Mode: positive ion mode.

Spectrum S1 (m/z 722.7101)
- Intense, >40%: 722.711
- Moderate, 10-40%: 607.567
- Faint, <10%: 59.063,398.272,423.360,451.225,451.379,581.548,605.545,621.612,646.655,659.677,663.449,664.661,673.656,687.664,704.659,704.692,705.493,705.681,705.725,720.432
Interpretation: Neutral losses: NH3 to 705.681. Formula: undetermined. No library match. Retention time: 9.1 min.

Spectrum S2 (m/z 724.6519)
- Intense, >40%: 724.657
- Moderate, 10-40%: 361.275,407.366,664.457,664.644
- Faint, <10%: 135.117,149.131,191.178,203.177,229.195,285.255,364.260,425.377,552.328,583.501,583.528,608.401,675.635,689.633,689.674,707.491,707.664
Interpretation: Small ions: 135.117 C10H15+. Formula: undetermined. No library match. Retention time: 9.2 min.

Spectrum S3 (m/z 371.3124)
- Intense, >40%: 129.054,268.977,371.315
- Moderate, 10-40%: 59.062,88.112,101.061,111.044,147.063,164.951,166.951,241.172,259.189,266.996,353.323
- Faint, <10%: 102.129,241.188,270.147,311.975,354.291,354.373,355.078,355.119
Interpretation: Small ions: 102.129 C6H16N+, 88.112 C5H14N+. Formula: undetermined. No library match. Retention time: 9.7 min.

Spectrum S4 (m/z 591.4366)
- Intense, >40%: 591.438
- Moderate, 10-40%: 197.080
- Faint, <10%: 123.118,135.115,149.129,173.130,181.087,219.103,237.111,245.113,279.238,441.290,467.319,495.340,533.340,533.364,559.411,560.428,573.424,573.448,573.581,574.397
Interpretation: Neutral losses: H2O to 573.424, CH4O to 559.411. Formula: undetermined. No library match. Retention time: 9.4 min.

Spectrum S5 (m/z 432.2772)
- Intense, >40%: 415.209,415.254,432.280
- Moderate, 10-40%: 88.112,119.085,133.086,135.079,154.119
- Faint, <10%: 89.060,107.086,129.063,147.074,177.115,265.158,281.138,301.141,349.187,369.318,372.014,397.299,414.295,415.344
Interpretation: Small ions: 119.085 C9H11+, 88.112 C5H14N+. Formula: undetermined. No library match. Retention time: 9.5 min.

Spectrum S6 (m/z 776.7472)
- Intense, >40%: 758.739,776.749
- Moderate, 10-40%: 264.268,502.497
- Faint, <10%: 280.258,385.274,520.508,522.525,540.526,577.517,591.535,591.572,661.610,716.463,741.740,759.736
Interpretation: Tentatively CCCCCCCCCCCCCC=CC(O)C(COC(=O)CCCCCCCCCCCCCCC)NC(=O)CCCCCCCCCCCCCCC or a related isomer (C50H97NO4, [M+H]+). Confidence 0.68. Retention time: 9.6 min.
Fragment ions: 264.268 = C18H34N+; 502.497 = C34H64NO+; 520.508 = C34H66NO2+; 522.525 = C34H68NO2+; 591.535 = C38H71O4+; 758.739 = C50H96NO3+ loss of H2O; 776.749 = precursor
Ranked candidates for C50H97NO4 [M+H]+: CCCCCCCCCCCCCC=CC(O)C(COC(=O)CCCCCCCCCCCCCCC)NC(=O)CCCCCCCCCCCCCCC: 68%; CCCCCCCCCCCCCC=CC(O)C(CO)N(C(=O)CCCCCCCCCCCCCCC)C(=O)CCCCCCCCCCCCCCC: 4%; other: 28%

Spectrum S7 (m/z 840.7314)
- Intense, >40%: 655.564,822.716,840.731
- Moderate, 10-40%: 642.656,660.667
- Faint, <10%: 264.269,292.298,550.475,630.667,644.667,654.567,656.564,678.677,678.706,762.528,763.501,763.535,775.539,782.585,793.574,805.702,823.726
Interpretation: Neutral losses: H2O to 822.716, C6H12O6 to 660.667. Formula: undetermined. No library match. Retention time: 8.8 min.

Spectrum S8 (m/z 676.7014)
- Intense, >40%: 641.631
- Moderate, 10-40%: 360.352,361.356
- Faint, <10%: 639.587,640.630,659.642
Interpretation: Reads as inorganic or metal-containing ion. Confidence 0.80. Retention time: 9.2 min.

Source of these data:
Species: Mus musculus
Study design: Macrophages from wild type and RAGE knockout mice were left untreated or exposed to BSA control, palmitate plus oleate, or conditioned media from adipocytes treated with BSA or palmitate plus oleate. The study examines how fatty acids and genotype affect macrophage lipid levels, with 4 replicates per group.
Run details: material: macrophages; treatment: adipocyte conditioned medium, palmitate + oleate; genotype: wild type; method: QTOF positive mode
Project: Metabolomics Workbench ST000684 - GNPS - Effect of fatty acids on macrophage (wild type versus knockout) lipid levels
